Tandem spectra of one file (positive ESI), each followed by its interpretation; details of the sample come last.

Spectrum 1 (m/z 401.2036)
[61.040, 8]; [70.065, 12] C4H8N+; [86.097, 100] C5H12N+; [114.066, 12] C4H8N3O+; [116.071, 58] C5H10NO2+; [149.059, 5] C9H9O2+; [173.056, 7] C6H9N2O4+; [209.081, 7]; [225.109, 16]; [258.145, 10] C11H20N3O4+ loss of C6H9NO3
Annotation?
Likely formula C17H28N4O7 ([M+H]+, ion C17H29N4O7+). Confidence 0.85. tR 2.1 min.

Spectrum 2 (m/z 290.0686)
[85.028, 62] C4H5O2+; [86.097, 17]; [132.084, 15]; [133.065, 75] C9H9O+ loss of C2H7NO5S; [147.080, 55] C10H11O+ loss of CH5NO5S; [175.075, 64]; [213.022, 95] C9H9O4S+ loss of C2H7NO2; [227.038, 31] C10H11O4S+ loss of CH5NO2; [237.022, 22] C11H9O4S+ loss of 2 H2O + NH3; [273.042, 100] C11H13O6S+ loss of NH3
Identity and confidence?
[M+NH4]+ of C11H12O6S; a weak lead is 5-(Hydroxyphenyl)-gamma-valerolactone-O-sulphate, O=C1CCC(Cc2cccc(OS(=O)(=O)O)c2)O1 or something close to it. Confidence 0.50. tR 2.2 min.
Candidates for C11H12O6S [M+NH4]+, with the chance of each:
  5-(Hydroxyphenyl)-gamma-valerolactone-O-sulphate, O=C1CCC(Cc2cccc(OS(=O)(=O)O)c2)O1 (0.16)
  5-(4'-Hydroxyphenyl)-gamma-valerolactone 4'-sulfate, O=C1CCC(Cc2ccc(OS(=O)(=O)O)cc2)O1 (0.06)
  something else (0.78)

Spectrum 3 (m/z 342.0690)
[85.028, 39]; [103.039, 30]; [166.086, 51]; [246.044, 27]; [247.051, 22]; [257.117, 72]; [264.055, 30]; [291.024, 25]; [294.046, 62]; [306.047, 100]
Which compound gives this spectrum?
Likely calcium adduct ion: CaC13H20NO5S+. Confidence 0.55. tR 2.3 min.

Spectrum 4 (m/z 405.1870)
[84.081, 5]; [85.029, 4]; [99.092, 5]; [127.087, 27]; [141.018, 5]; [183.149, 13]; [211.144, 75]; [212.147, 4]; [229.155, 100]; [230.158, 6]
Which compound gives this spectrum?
Precursor loses C6H8O6 to 229.155. By mass alone: 141.018 C6H5O4+, 127.087 C6H11N2O+, 99.092 C5H11N2+, 84.081 C5H10N+. Ranked ion formulas (unconfirmed): C17H29N2O9+, score 0.21; C18H33N2O4S2+, score 0.17. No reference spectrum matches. tR 2.3 min.

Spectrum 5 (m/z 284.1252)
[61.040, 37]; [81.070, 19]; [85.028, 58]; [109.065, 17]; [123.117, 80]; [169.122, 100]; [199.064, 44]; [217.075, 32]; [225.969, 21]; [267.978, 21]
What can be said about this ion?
By mass alone: 169.122 C10H17O2+, 123.117 C9H15+, 109.065 C7H9O+, 85.028 C4H5O2+, 81.070 C6H9+. No confident formula. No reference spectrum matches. tR 2.8 min.

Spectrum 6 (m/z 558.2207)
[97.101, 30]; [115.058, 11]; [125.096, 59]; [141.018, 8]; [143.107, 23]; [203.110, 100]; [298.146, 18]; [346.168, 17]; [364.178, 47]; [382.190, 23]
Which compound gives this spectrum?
Precursor loses C6H8O6 to 382.190. By mass alone: 143.107 C8H15O2+, 141.018 C6H5O4+, 125.096 C8H13O+, 97.101 C7H13+. Ranked ion formulas (unconfirmed): C22H40NO13S+, score 0.28. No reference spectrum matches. tR 2.9 min.

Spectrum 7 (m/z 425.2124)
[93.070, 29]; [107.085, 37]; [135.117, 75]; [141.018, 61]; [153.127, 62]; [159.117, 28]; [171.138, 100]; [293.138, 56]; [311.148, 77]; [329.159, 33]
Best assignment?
Ranked ion formulas (unconfirmed): C17H33N2O10+, score 0.74. Assuming C17H33N2O10+: main product ions: 329.159 C16H25O7+, 311.148 C16H23O6+, 293.138 C16H21O5+, 171.138 C10H19O2+, 159.117 C12H15+, 153.127 C10H17O+, 141.018 C6H5O4+, 135.117 C10H15+, 107.085 C8H11+, 93.070 C7H9+. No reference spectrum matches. tR 2.9 min.

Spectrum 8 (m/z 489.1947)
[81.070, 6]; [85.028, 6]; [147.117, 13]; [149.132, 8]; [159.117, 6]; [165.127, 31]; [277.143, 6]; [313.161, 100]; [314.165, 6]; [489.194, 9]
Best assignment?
By mass alone: 165.127 C11H17O+, 159.117 C12H15+, 149.132 C11H17+, 147.117 C11H15+, 85.028 C4H5O2+, 81.070 C6H9+. Ranked ion formulas (unconfirmed): C27H29N4O3S+, score 0.14. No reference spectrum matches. tR 3.0 min.

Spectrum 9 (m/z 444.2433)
[89.060, 80] C4H9O2+; [101.096, 9] C6H13O+; [133.086, 30] C6H13O3+; [141.018, 9] C6H5O4+; [145.122, 22] C8H17O2+; [177.112, 8] C8H17O4+; [195.122, 19] C8H19O5+; [245.105, 9]; [251.185, 100] C12H27O5+ loss of C6H11NO6; [403.128, 12]
Annotation?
Tentative composition C18H38NO11+. Confidence 0.83. tR 3.2 min.

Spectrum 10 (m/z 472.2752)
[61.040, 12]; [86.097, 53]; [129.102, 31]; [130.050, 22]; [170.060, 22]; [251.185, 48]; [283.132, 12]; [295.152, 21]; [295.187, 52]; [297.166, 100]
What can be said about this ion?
By mass alone: 130.050 C5H8NO3+, 129.102 C6H13N2O+, 86.097 C5H12N+. Commonly read as 86.097 (leucine or isoleucine immonium), though other structures fit. No confident formula. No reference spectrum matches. tR 3.2 min.

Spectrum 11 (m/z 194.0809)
[91.054, 27] C7H7+ loss of C3H5NO3; [93.070, 35] C7H9+ loss of C3H3NO3; [105.070, 27] C8H9+ loss of C2H3NO3; [107.086, 26] C8H11+ loss of C2HNO3; [133.101, 100]; [134.104, 22]; [135.044, 81] C8H7O2+ loss of C2H5NO; [135.117, 52]; [147.117, 28]; [153.066, 20]
Annotation?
Tentative composition C10H12NO3+. Confidence 0.77. tR 3.2 min.

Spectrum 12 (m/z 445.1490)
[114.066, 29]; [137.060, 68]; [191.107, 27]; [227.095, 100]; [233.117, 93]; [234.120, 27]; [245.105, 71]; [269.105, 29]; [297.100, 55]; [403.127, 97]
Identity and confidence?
By mass alone: 114.066 C4H8N3O+. No confident formula. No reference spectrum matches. tR 3.2 min.

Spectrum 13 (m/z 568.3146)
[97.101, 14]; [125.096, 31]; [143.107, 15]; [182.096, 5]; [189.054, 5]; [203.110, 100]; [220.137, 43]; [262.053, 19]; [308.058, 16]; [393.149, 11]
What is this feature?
By mass alone: 143.107 C8H15O2+, 125.096 C8H13O+, 97.101 C7H13+. No confident formula. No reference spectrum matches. tR 3.3 min.

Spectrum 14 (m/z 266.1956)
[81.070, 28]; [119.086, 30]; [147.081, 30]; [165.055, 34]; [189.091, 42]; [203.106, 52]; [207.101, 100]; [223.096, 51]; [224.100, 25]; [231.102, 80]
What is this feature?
Tentative composition C12H28NO5+. Another ion of the same compound would help confirm this. Much of the strong signal is not assigned to this ion. tR 3.3 min.

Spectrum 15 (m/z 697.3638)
[81.070, 37] C6H9+; [83.086, 100] C6H11+; [101.023, 29] C4H5O3+; [137.132, 23] C10H17+; [139.148, 34] C10H19+; [141.018, 17] C6H5O4+; [147.029, 27] C5H7O5+; [277.143, 17] C16H21O4+; [295.153, 22] C16H23O5+; [313.164, 26] C16H25O6+
Which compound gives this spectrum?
Tentative composition C32H57O16+. Confidence 0.53. tR 3.4 min.

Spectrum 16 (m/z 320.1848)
[81.070, 19] C6H9+; [84.081, 24] C5H10N+; [85.028, 14] C4H5O2+; [95.086, 20] C7H11+; [102.091, 54] C5H12NO+; [123.044, 16] C7H7O2+ loss of C11H19NO2; [165.018, 16] C8H5O4+ loss of C10H21N; [165.091, 100] C10H13O2+ loss of C8H13NO2; [257.069, 14]; [320.186, 43] C18H26NO4+ precursor
Identity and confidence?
Likely formula C18H25NO4 ([M+H]+, ion C18H26NO4+). Confidence 0.90. tR 3.5 min.

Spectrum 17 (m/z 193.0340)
[61.029, 8] C2H5O2+ loss of C4H4O5; [73.029, 67] C3H5O2+ loss of C3H4O5; [83.013, 16] C4H3O2+ loss of C2H6O5; [101.023, 100] C4H5O3+ loss of C2H4O4; [105.070, 11]; [119.034, 13] C4H7O4+ loss of C2H2O3; [119.085, 8]; [133.101, 28]; [147.117, 14]; [175.111, 9]
Identity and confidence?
Likely formula C6H8O7 ([M+H]+, ion C6H9O7+). Confidence 0.81. tR 3.5 min.
Candidates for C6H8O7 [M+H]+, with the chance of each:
  Glucaro-1,4-lactone, O=C1OC(C(O)C(=O)O)C(O)C1O (0.25)
  2,5-didehydro-gluconic acid, O=C(O)C(=O)C(O)C(O)C(=O)CO (0.06)
  O=C(O)C1(O)OC(CO)C(O)C1=O (0.06)
  Isocitric acid, O=C(O)CC(C(=O)O)C(O)C(=O)O (0.03)
  something else (0.60)

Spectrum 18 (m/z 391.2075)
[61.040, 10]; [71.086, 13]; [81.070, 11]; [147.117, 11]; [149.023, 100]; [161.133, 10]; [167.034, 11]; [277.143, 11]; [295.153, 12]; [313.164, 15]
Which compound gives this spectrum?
By mass alone: 161.133 C12H17+, 147.117 C11H15+, 81.070 C6H9+, 71.086 C5H11+. No confident formula. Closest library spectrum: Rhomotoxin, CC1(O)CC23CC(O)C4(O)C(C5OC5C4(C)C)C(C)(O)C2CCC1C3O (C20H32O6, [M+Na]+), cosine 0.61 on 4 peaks; too weak to name it. tR 3.5 min.

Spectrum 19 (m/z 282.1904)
[57.070, 17] C4H9+; [59.050, 42] C3H7O+; [87.044, 33] C4H7O2+ loss of C8H21NO4; [89.060, 73] C4H9O2+ loss of C8H19NO4; [103.039, 100] C4H7O3+ loss of C8H21NO3; [103.075, 38] C5H11O2+ loss of C7H17NO4; [145.122, 43] C8H17O2+ loss of C4H11NO4; [147.101, 59] C7H15O3+ loss of C5H13NO3; [163.096, 41] C7H15O4+ loss of C5H13NO2; [265.164, 18] C12H25O6+ loss of NH3
Best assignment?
[M+NH4]+ of C12H24O6; best candidate, uncertain: 2-[2-[2-(2-butoxyethoxy)ethoxy]ethoxy]acetic acid, CCCCOCCOCCOCCOCC(=O)O. Confidence 0.51. tR 3.5 min.
Candidates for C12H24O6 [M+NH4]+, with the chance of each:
  2-[2-[2-(2-butoxyethoxy)ethoxy]ethoxy]acetic acid, CCCCOCCOCCOCCOCC(=O)O (0.51)
  something else (0.49)

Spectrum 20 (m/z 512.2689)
[81.070, 32] C6H9+; [95.086, 30] C7H11+; [109.101, 19] C8H13+; [135.117, 18] C10H15+; [201.164, 46] C15H21+; [219.173, 28] C15H23O+; [237.185, 100] C15H25O2+; [247.169, 50] C16H23O2+; [265.179, 47] C16H25O3+; [283.190, 53] C16H27O4+
Best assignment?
Likely formula C22H38O12 ([M+NH4]+, ion C22H42NO12+). This scan alone may not settle the call. Confidence 0.86. tR 3.5 min.

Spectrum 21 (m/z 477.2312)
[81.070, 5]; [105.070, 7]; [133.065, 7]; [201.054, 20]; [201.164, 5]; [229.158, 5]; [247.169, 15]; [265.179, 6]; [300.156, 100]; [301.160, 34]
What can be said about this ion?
By mass alone: 105.070 C8H9+, 81.070 C6H9+. No confident formula. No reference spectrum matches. tR 3.6 min.

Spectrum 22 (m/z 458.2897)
[127.075, 3]; [151.075, 100] C9H11O2+; [152.079, 5]; [203.106, 2]; [229.122, 4]; [247.133, 31] C15H19O3+; [248.136, 3]; [265.143, 18] C15H21O4+ loss of C12H19NO; [414.300, 12] C26H40NO3+ loss of CO2; [458.290, 13] C27H40NO5+ precursor
Which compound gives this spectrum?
Tentative composition C27H40NO5+. Confidence 0.58. tR 3.6 min.

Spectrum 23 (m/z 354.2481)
[85.028, 64] C4H5O2+; [89.060, 35] C4H9O2+; [103.039, 81] C4H7O3+; [103.075, 100] C5H11O2+; [133.101, 31] C10H13+; [141.018, 36] C6H5O4+; [142.021, 22]; [145.122, 30] C8H17O2+; [211.133, 59]; [309.190, 49] C14H29O7+ loss of C2H7N
Best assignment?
Tentative composition C16H36NO7+. Confidence 0.57. tR 3.6 min.

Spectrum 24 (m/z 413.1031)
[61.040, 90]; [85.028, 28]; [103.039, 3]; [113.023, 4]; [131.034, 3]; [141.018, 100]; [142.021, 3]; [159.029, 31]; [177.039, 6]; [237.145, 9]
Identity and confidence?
Ranked ion formulas (unconfirmed): C13H21N2O13+, score 0.80. If right, neutral C13H20N2O13, [M+H]+. Assuming C13H21N2O13+: main product ions: 177.039 C6H9O6+, 159.029 C6H7O5+, 141.018 C6H5O4+, 85.028 C4H5O2+. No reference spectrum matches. tR 3.7 min.

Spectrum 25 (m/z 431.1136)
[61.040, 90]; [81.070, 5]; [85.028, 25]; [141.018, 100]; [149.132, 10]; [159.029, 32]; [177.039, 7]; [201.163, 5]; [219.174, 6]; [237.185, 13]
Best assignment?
By mass alone: 159.029 C6H7O5+, 149.132 C11H17+, 141.018 C6H5O4+, 85.028 C4H5O2+. No confident formula. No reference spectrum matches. tR 3.7 min.

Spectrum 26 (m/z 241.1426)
[71.086, 83] C5H11+ loss of C8H10O4; [85.028, 37] C4H5O2+ loss of C9H16O2; [85.101, 32] C6H13+ loss of C7H8O4; [99.080, 85] C6H11O+ loss of C7H10O3; [113.096, 37] C7H13O+ loss of C6H8O3; [135.080, 34] C9H11O+ loss of C4H10O3; [139.112, 29] C9H15O+ loss of C4H6O3; [181.086, 100] C10H13O3+ loss of C3H8O; [205.159, 41]; [223.169, 40]
Annotation?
Likely formula C13H20O4 ([M+H]+, ion C13H21O4+). This scan alone may not settle the call. Confidence 0.73. tR 3.7 min.

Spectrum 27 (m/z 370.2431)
[81.070, 26] C6H9+; [85.029, 51] C4H5O2+; [86.096, 100] C5H12N+; [89.060, 66] C4H9O2+; [101.096, 15] C6H13O+; [103.039, 83] C4H7O3+; [107.085, 24] C8H11+; [145.122, 30] C8H17O2+; [147.102, 23] C7H15O3+; [191.106, 25] C12H15O2+ loss of C4H21NO6
What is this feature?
Tentative composition C16H36NO8+. Confidence 0.57. tR 3.8 min.

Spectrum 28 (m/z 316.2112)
[81.070, 23] C6H9+; [84.044, 28]; [85.028, 23] C4H5O2+; [88.039, 25]; [93.070, 45] C7H9+; [95.085, 21] C7H11+; [107.085, 33] C8H11+; [122.027, 20]; [130.050, 100]; [135.117, 92] C10H15+ loss of C6H15NO5
Best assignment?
Tentative composition C16H30NO5+. Confidence 0.78. tR 4.0 min.

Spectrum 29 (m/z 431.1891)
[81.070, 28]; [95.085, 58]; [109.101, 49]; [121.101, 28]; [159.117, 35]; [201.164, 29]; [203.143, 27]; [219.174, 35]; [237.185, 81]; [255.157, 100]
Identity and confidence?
Precursor loses C6H8O6 to 255.157. By mass alone: 159.117 C12H15+, 121.101 C9H13+, 109.101 C8H13+, 95.085 C7H11+, 81.070 C6H9+. No confident formula. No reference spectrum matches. tR 4.0 min.

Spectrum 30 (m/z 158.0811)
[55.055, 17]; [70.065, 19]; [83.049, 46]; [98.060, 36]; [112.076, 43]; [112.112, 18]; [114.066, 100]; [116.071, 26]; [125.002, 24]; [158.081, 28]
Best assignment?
Likely formula C7H11NO3 ([M+H]+, ion C7H12NO3+). tR 4.0 min.

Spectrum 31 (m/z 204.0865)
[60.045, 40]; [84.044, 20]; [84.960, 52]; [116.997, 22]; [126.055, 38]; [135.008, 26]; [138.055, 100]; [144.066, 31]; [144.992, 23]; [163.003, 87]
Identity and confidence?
Ion formula C8H14NO5+; adduct and structure open. tR 4.0 min.

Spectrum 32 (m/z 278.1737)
[69.070, 12] C5H9+; [81.070, 11] C6H9+ loss of C10H15NO3; [86.096, 100] C5H12N+ loss of C11H12O3; [93.070, 11] C7H9+ loss of C9H15NO3; [121.101, 9] C9H13+ loss of C7H11NO3; [133.101, 8] C10H13+ loss of C6H11NO3; [163.075, 9] C10H11O2+ loss of C6H13NO; [243.137, 8] C16H19O2+ loss of H2O + NH3; [261.148, 21] C16H21O3+ loss of NH3; [278.174, 56] C16H24NO3+ precursor
Best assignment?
[M+H]+ of C16H23NO3; a weak lead is O=C(CCCCc1ccc(O)c(O)c1)N1CCCCC1 or something close to it. Confidence 0.50. tR 4.1 min.
Candidates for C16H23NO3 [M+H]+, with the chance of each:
  O=C(CCCCc1ccc(O)c(O)c1)N1CCCCC1 (0.29)
  something else (0.71)

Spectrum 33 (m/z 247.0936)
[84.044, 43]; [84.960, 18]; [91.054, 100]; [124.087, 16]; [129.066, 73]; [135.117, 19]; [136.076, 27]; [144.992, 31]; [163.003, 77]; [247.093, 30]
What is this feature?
Tentative composition C12H16NaO4+. Much of the strong signal is not assigned to this ion. tR 4.1 min.

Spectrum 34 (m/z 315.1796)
[60.081, 6]; [69.070, 4]; [73.029, 3]; [83.086, 4]; [85.028, 100] C4H5O2+; [86.032, 7]; [153.127, 8] C10H17O+ loss of C6H10O5; [157.050, 6] C7H9O4+ loss of C9H18O2; [255.159, 14] C14H23O4+ loss of C2H4O2; [256.162, 4]
Which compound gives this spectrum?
Tentative composition C16H27O6+. Another ion of the same compound would help confirm this. Confidence 0.81. tR 4.2 min.

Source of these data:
Source: Homo sapiens
MS platform: Q Exactive
Clinical group: type 1 diabetes, overweight
Material: urine
Method: C18 RP-UHPLC, positive mode, Q Exactive
Title: IIN - Seed Urine Data
MassIVE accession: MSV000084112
